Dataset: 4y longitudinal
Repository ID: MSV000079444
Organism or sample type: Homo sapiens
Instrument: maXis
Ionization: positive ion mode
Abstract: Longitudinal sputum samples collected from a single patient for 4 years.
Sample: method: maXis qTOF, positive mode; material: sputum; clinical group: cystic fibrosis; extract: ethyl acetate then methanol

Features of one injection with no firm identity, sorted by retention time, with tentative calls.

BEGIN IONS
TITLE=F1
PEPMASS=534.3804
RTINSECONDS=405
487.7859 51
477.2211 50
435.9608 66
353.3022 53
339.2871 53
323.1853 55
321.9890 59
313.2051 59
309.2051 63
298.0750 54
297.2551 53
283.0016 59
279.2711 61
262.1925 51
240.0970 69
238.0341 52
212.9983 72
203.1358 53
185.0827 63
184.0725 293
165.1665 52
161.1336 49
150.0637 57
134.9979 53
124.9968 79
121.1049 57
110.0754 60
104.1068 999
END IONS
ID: Tentative composition C31H52NO6+.
Fragment ions: m/z 104.1068 C5H14NO+; m/z 184.0725 C9H12O4+•; m/z 238.0341 C10H8NO6+; m/z 309.2051 C18H29O4+; m/z 323.1853 C18H27O5+

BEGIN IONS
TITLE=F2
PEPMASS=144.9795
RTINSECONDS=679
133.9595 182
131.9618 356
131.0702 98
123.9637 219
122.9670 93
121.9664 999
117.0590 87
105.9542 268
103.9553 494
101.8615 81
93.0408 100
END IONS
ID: Reads as iron adduct ion (FeC3H7NO2+).

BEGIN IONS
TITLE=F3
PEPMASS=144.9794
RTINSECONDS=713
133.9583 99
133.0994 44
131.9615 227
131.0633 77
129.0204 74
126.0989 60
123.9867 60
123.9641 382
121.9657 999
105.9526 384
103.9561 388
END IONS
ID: Reads as inorganic or metal-containing ion.

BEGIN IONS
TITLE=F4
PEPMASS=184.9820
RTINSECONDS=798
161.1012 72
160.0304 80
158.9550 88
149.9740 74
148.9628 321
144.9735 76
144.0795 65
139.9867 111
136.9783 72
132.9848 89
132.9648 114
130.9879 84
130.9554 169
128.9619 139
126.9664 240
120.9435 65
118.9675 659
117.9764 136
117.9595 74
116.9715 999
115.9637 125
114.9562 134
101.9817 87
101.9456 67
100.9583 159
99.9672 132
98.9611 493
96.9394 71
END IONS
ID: Reads as inorganic or metal-containing ion.
